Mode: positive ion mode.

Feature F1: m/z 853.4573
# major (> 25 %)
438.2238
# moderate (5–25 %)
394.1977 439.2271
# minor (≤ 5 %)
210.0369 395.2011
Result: Best ion formula, uncertain: C48H66N2NaO10+. This ion alone may not settle the call. Confidence 0.81. RT = 5.0 min.
Assigned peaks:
  394.1977 C22H29NNaO4+
  438.2238 C24H33NNaO5+

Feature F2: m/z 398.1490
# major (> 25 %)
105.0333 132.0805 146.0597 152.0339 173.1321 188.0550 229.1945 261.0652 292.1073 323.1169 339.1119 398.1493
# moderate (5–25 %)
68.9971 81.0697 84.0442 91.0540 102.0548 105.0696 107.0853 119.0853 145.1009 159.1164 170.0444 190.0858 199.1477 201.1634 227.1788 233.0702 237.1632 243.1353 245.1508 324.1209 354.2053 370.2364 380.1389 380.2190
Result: [M+H]+ of C24H19N3O3; best candidate, uncertain: benzomalvin E, CN1C(=O)c2ccccc2-n2c(nc3ccccc3c2=O)C1C(O)c1ccccc1. Class: Pyrimidodiazepines. Confidence 0.60. RT = 5.0 min.
Possible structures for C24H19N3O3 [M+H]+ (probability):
  0.60 benzomalvin E, CN1C(=O)c2ccccc2-n2c(nc3ccccc3c2=O)C1C(O)c1ccccc1
  0.40 not listed
Assigned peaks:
  68.9971 C3HO2+
  81.0697 C6H9+
  84.0442 C4H6NO+
  91.0540 C7H7+
  102.0548 C4H8NO2+
  105.0333 C7H5O+
  105.0696 C8H9+
  107.0853 C8H11+
  119.0853 C9H11+
  132.0805 C9H10N+
  145.1009 C11H13+
  146.0597 C9H8NO+
  152.0339 C7H6NO3+
  190.0858 C11H12NO2+
  233.0702 C15H9N2O+
  261.0652 C16H9N2O2+
  292.1073 C17H14N3O2+
  323.1169 C22H15N2O+
  339.1119 C22H15N2O2+
  380.1389 C24H18N3O2+
  398.1493 C24H20N3O3+ (precursor)

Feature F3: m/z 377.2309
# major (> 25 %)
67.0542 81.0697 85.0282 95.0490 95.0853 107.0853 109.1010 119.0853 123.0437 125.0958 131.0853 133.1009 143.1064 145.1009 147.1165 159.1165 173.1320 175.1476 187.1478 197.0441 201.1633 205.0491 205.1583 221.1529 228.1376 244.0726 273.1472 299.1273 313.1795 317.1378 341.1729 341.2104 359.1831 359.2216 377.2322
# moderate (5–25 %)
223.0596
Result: C22H33O5+; most likely C22H32O5 as [M+H]+. No structure assigned. Confidence 0.79. RT = 5.0 min.
Assigned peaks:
  67.0542 C5H7+
  81.0697 C6H9+
  85.0282 C4H5O2+
  95.0490 C6H7O+
  95.0853 C7H11+
  107.0853 C8H11+
  109.1010 C8H13+
  119.0853 C9H11+
  123.0437 C7H7O2+
  125.0958 C8H13O+
  131.0853 C10H11+
  133.1009 C10H13+
  143.1064 C8H15O2+
  145.1009 C11H13+
  147.1165 C11H15+
  159.1165 C12H15+
  173.1320 C13H17+
  175.1476 C13H19+
  187.1478 C14H19+
  197.0441 C9H9O5+
  201.1633 C15H21+
  205.0491 C11H9O4+
  205.1583 C14H21O+
  221.1529 C14H21O2+
  223.0596 C11H11O5+
  273.1472 C17H21O3+
  313.1795 C20H25O3+
  341.2104 C22H29O3+
  359.2216 C22H31O4+
  377.2322 C22H33O5+ (precursor)

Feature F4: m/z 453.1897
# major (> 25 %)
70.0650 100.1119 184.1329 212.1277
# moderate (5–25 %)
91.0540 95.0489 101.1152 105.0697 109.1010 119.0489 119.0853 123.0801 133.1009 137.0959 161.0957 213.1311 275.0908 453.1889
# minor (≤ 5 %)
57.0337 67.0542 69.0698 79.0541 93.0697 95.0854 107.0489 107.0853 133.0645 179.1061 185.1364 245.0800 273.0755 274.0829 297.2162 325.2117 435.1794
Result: By mass alone: 137.0959 C9H13O+, 133.1009 C10H13+, 123.0801 C8H11O+, 119.0853 C9H11+, 109.1010 C8H13+, 105.0697 C8H9+, 100.1119 C6H14N+, 95.0489 C6H7O+, 91.0540 C7H7+, 70.0650 C4H8N+. Often a marker: 70.0650 (proline immonium); isomers are possible. Ranked ion formulas (unconfirmed): C18H33N2O9S+, score 0.11. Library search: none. RT = 4.9 min

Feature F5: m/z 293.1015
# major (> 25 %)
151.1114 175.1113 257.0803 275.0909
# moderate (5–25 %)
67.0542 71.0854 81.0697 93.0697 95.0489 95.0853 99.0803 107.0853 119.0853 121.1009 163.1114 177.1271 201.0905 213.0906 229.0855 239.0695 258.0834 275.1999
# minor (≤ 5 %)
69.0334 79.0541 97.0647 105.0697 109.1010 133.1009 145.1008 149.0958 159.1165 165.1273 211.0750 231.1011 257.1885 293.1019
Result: [M+H]+ of C15H16O6; a weak lead is Altenuene, COc1cc(O)c2c(c1)C1=CC(O)C(O)CC1(C)OC2=O or something close to it. Confidence 0.66. RT = 4.9 min.
Possible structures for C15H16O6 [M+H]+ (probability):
  0.37 Altenuene, COc1cc(O)c2c(c1)C1=CC(O)C(O)CC1(C)OC2=O
  0.63 not listed
Assigned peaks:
  67.0542 C5H7+
  71.0854 C5H11+
  81.0697 C6H9+
  93.0697 C7H9+
  95.0489 C6H7O+
  95.0853 C7H11+
  97.0647 C6H9O+
  99.0803 C6H11O+
  105.0697 C8H9+
  107.0853 C8H11+
  109.1010 C8H13+
  119.0853 C9H11+
  121.1009 C9H13+
  133.1009 C10H13+
  149.0958 C10H13O+
  159.1165 C12H15+
  163.1114 C11H15O+
  175.1113 C12H15O+
  177.1271 C12H17O+
  201.0905 C13H13O2+
  211.0750 C14H11O2+
  213.0906 C14H13O2+
  229.0855 C14H13O3+
  231.1011 C14H15O3+
  239.0695 C15H11O3+
  257.0803 C15H13O4+
  275.0909 C15H15O5+
  293.1019 C15H17O6+ (precursor)

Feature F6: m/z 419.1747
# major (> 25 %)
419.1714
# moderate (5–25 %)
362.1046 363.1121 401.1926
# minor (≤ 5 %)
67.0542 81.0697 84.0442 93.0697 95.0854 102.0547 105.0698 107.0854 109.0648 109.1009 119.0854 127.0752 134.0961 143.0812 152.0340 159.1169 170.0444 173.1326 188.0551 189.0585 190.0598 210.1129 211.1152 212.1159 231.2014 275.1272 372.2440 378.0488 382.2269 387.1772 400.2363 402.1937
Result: Precursor loses C4H8 to 363.1121. By mass alone: 173.1326 C13H17+, 159.1169 C12H15+, 143.0812 C6H11N2O2+, 134.0961 C9H12N+, 127.0752 C7H11O2+, 119.0854 C9H11+, 109.1009 C8H13+, 109.0648 C7H9O+, 107.0854 C8H11+, 105.0698 C8H9+, 102.0547 C4H8NO2+, 95.0854 C7H11+, 93.0697 C7H9+, 84.0442 C4H6NO+, 81.0697 C6H9+, 67.0542 C5H7+. Often a marker: 84.0442 (glutamate or glutamine fragment); isomers are possible. No confident formula. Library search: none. RT = 4.9 min

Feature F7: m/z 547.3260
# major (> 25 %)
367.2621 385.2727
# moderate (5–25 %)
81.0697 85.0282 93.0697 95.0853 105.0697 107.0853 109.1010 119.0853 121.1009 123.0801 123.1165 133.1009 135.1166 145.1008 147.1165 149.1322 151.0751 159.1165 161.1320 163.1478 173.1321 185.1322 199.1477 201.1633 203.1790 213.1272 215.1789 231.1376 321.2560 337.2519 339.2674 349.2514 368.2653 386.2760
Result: C31H47O8+; most likely C31H46O8 as [M+H]+. No structure assigned. Confidence 0.85. RT = 4.9 min.
Assigned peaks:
  81.0697 C6H9+
  85.0282 C4H5O2+
  93.0697 C7H9+
  95.0853 C7H11+
  105.0697 C8H9+
  107.0853 C8H11+
  109.1010 C8H13+
  119.0853 C9H11+
  121.1009 C9H13+
  123.0801 C8H11O+
  123.1165 C9H15+
  133.1009 C10H13+
  135.1166 C10H15+
  145.1008 C11H13+
  147.1165 C11H15+
  149.1322 C11H17+
  151.0751 C9H11O2+
  159.1165 C12H15+
  161.1320 C12H17+
  163.1478 C12H19+
  173.1321 C13H17+
  185.1322 C14H17+
  199.1477 C15H19+
  201.1633 C15H21+
  203.1790 C15H23+
  213.1272 C15H17O+
  215.1789 C16H23+
  231.1376 C15H19O2+
  321.2560 C24H33+
  337.2519 C24H33O+
  339.2674 C24H35O+
  349.2514 C25H33O+
  367.2621 C25H35O2+
  385.2727 C25H37O3+

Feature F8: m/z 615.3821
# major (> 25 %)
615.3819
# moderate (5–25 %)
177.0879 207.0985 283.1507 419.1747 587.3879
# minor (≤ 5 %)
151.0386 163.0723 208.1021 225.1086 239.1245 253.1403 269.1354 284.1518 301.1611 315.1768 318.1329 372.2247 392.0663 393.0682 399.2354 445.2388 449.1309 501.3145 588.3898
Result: C30H52N6NaO6+; most likely C30H52N6O6 as [M+Na]+. No structure assigned. This ion alone may not settle the call. Confidence 0.89. RT = 5.0 min.
Assigned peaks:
  151.0386 C8H7O3+
  501.3145 C24H42N6NaO4+
  587.3879 C29H52N6NaO5+
  615.3819 C30H52N6NaO6+ (precursor)

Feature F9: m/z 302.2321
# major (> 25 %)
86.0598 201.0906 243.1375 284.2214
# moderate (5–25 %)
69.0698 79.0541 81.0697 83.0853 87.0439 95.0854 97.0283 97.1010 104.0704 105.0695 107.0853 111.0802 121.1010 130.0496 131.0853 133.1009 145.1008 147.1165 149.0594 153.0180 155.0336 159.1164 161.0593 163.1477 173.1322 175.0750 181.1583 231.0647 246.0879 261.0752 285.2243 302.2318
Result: C16H32NO4+; most likely C16H31NO4 as [M+H]+. No structure assigned. Confidence 0.97. RT = 5.0 min.
Assigned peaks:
  69.0698 C5H9+
  79.0541 C6H7+
  81.0697 C6H9+
  83.0853 C6H11+
  86.0598 C4H8NO+
  87.0439 C4H7O2+
  95.0854 C7H11+
  97.0283 C5H5O2+
  97.1010 C7H13+
  104.0704 C4H10NO2+
  105.0695 C8H9+
  107.0853 C8H11+
  111.0802 C7H11O+
  121.1010 C9H13+
  130.0496 C5H8NO3+
  131.0853 C10H11+
  133.1009 C10H13+
  145.1008 C11H13+
  147.1165 C11H15+
  149.0594 C9H9O2+
  159.1164 C12H15+
  163.1477 C12H19+
  173.1322 C13H17+
  181.1583 C12H21O+
  284.2214 C16H30NO3+
  302.2318 C16H32NO4+ (precursor)

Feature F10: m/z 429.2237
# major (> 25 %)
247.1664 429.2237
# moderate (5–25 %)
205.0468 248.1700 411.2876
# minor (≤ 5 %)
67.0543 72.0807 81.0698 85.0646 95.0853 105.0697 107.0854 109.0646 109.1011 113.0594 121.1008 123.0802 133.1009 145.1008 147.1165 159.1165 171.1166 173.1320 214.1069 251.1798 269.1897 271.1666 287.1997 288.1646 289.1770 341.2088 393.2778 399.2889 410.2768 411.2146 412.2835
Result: Best ion formula, uncertain: C23H34NaO6+. Confidence 0.71. RT = 5.0 min.
Assigned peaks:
  85.0646 C5H9O+
  113.0594 C6H9O2+
  205.0468 C9H10NaO4+
  247.1664 C14H24NaO2+
  269.1897 C19H25O+
  271.1666 C16H24NaO2+
  287.1997 C19H27O2+
  289.1770 C16H26NaO3+
  429.2237 C23H34NaO6+ (precursor)

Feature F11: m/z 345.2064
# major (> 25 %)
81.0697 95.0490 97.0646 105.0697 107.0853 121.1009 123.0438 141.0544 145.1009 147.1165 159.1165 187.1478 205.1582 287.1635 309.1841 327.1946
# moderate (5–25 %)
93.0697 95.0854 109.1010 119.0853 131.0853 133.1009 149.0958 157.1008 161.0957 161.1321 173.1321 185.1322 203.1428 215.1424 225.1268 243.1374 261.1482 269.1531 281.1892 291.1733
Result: Ranked ion formulas (unconfirmed): C21H29O4+, score 0.86. If C21H29O4+: fragments: 327.1946 C21H27O3+, 309.1841 C21H25O2+, 291.1733 C21H23O+, 287.1635 C18H23O3+, 281.1892 C20H25O+, 269.1531 C18H21O2+, 261.1482 C16H21O3+, 243.1374 C16H19O2+, 225.1268 C16H17O+, 215.1424 C15H19O+, 205.1582 C14H21O+, 203.1428 C14H19O+, 187.1478 C14H19+, 185.1322 C14H17+, 173.1321 C13H17+, 161.1321 C12H17+, 161.0957 C11H13O+, 159.1165 C12H15+, 157.1008 C12H13+, 149.0958 C10H13O+, 147.1165 C11H15+, 145.1009 C11H13+, 141.0544 C7H9O3+, 133.1009 C10H13+, 131.0853 C10H11+, 123.0438 C7H7O2+, 121.1009 C9H13+, 119.0853 C9H11+, 109.1010 C8H13+, 107.0853 C8H11+, 105.0697 C8H9+, 97.0646 C6H9O+, 95.0854 C7H11+, 95.0490 C6H7O+, 93.0697 C7H9+, 81.0697 C6H9+. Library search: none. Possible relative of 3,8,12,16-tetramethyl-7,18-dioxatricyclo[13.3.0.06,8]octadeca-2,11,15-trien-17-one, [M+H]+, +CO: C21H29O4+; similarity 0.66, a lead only. RT = 4.9 min

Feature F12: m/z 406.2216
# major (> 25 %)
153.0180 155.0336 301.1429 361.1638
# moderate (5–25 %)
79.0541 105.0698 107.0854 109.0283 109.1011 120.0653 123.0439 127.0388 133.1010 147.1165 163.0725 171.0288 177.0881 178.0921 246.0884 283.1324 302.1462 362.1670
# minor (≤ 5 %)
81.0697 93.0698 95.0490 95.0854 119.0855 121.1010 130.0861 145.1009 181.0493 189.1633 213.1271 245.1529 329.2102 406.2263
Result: Best ion formula, uncertain: C22H32NO6+. This scan alone may not settle the call. Confidence 0.77. RT = 5.1 min.
Assigned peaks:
  79.0541 C6H7+
  81.0697 C6H9+
  95.0490 C6H7O+
  95.0854 C7H11+
  105.0698 C8H9+
  107.0854 C8H11+
  109.0283 C6H5O2+
  109.1011 C8H13+
  119.0855 C9H11+
  123.0439 C7H7O2+
  127.0388 C6H7O3+
  133.1010 C10H13+
  145.1009 C11H13+
  147.1165 C11H15+
  153.0180 C7H5O4+
  155.0336 C7H7O4+
  171.0288 C7H7O5+
  245.1529 C16H21O2+
  301.1429 C18H21O4+
  361.1638 C20H25O6+
  406.2263 C22H32NO6+ (precursor)

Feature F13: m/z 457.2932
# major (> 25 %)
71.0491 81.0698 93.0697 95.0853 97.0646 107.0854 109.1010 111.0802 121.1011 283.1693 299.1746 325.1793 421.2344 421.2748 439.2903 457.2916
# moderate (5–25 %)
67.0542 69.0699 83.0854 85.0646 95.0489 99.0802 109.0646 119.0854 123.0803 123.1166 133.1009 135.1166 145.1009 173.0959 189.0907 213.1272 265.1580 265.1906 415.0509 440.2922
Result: Composition C28H41O5+; not identified further. Confidence 0.99. RT = 5.0 min.
Assigned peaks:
  67.0542 C5H7+
  69.0699 C5H9+
  71.0491 C4H7O+
  81.0698 C6H9+
  83.0854 C6H11+
  85.0646 C5H9O+
  93.0697 C7H9+
  95.0489 C6H7O+
  95.0853 C7H11+
  97.0646 C6H9O+
  99.0802 C6H11O+
  107.0854 C8H11+
  109.0646 C7H9O+
  109.1010 C8H13+
  111.0802 C7H11O+
  119.0854 C9H11+
  121.1011 C9H13+
  123.0803 C8H11O+
  123.1166 C9H15+
  133.1009 C10H13+
  135.1166 C10H15+
  145.1009 C11H13+
  173.0959 C12H13O+
  189.0907 C12H13O2+
  213.1272 C15H17O+
  265.1580 C19H21O+
  283.1693 C19H23O2+
  325.1793 C21H25O3+
  457.2916 C28H41O5+ (precursor)

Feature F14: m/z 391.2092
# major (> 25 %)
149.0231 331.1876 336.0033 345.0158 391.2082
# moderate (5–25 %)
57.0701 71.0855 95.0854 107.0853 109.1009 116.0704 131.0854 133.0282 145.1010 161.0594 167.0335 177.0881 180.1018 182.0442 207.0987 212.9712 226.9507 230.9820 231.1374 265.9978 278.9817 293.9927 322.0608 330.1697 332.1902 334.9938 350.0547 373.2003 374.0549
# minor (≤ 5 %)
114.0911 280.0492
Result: Best ion formula, uncertain: C20H32NaO6+. Confidence 0.77. RT = 5.0 min.
Assigned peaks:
  57.0701 C4H9+
  71.0855 C5H11+
  95.0854 C7H11+
  107.0853 C8H11+
  109.1009 C8H13+
  131.0854 C10H11+
  133.0282 C8H5O2+
  145.1010 C11H13+
  149.0231 C8H5O3+
  161.0594 C10H9O2+
  167.0335 C8H7O4+
  177.0881 C9H14NaO2+
  207.0987 C10H16NaO3+
  231.1374 C15H19O2+
  331.1876 C18H28NaO4+
  391.2082 C20H32NaO6+ (precursor)

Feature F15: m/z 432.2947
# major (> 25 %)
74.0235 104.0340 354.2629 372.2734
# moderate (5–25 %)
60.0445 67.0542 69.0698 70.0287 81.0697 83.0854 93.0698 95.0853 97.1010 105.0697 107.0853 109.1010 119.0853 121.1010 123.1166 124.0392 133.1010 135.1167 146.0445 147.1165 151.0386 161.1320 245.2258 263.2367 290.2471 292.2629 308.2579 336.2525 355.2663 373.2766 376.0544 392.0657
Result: Likely 4-acetyloxy-2-amino-3,5,14-trihydroxyicos-6-enoic acid, CCCCCCC(O)CCCCCCC=CC(O)C(OC(C)=O)C(O)C(N)C(=O)O or a close isomer (C22H41NO7, [M+H]+). Confidence 0.78. RT = 5.0 min.
Possible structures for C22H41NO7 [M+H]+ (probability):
  0.21 Sphingofungin C, CCCCCCC(O)CCCCCCC=CC(OC(C)=O)C(O)C(O)C(N)C(=O)O
  0.04 4-acetyloxy-2-amino-3,5,14-trihydroxyicos-6-enoic acid, CCCCCCC(O)CCCCCCC=CC(O)C(OC(C)=O)C(O)C(N)C(=O)O
  0.75 not listed
Assigned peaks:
  60.0445 C2H6NO+
  67.0542 C5H7+
  69.0698 C5H9+
  70.0287 C3H4NO+
  74.0235 C2H4NO2+
  81.0697 C6H9+
  83.0854 C6H11+
  93.0698 C7H9+
  95.0853 C7H11+
  97.1010 C7H13+
  104.0340 C3H6NO3+
  105.0697 C8H9+
  107.0853 C8H11+
  109.1010 C8H13+
  119.0853 C9H11+
  121.1010 C9H13+
  123.1166 C9H15+
  124.0392 C6H6NO2+
  133.1010 C10H13+
  135.1167 C10H15+
  146.0445 C5H8NO4+
  147.1165 C11H15+
  151.0386 C8H7O3+
  161.1320 C12H17+
  263.2367 C18H31O+
  290.2471 C19H32NO+
  292.2629 C19H34NO+
  308.2579 C19H34NO2+
  336.2525 C20H34NO3+
  354.2629 C20H36NO4+
  372.2734 C20H38NO5+

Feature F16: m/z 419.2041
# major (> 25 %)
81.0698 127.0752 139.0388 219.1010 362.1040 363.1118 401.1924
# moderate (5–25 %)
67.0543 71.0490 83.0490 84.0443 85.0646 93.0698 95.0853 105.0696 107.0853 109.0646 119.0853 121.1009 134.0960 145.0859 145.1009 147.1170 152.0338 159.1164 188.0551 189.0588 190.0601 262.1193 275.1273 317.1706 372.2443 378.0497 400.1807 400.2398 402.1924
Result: C21H32NaO7+; most likely C21H32O7 as [M+Na]+. No structure assigned. This scan alone may not settle the call. Confidence 0.87. RT = 4.9 min.
Assigned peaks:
  67.0543 C5H7+
  71.0490 C4H7O+
  81.0698 C6H9+
  83.0490 C5H7O+
  85.0646 C5H9O+
  93.0698 C7H9+
  95.0853 C7H11+
  105.0696 C8H9+
  107.0853 C8H11+
  109.0646 C7H9O+
  119.0853 C9H11+
  121.1009 C9H13+
  127.0752 C7H11O2+
  139.0388 C7H7O3+
  145.0859 C7H13O3+
  145.1009 C11H13+
  147.1170 C11H15+
  159.1164 C12H15+
  190.0601 C9H11NaO3+•
  219.1010 C13H15O3+
  262.1193 C15H18O4+•
  275.1273 C16H19O4+
  317.1706 C17H26NaO4+
  401.1924 C21H30NaO6+

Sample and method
Acquired on: Q Exactive
Method: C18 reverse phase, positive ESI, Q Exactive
Run type: pooled QC
Project: Chemical and Genetic Fungal Diversity
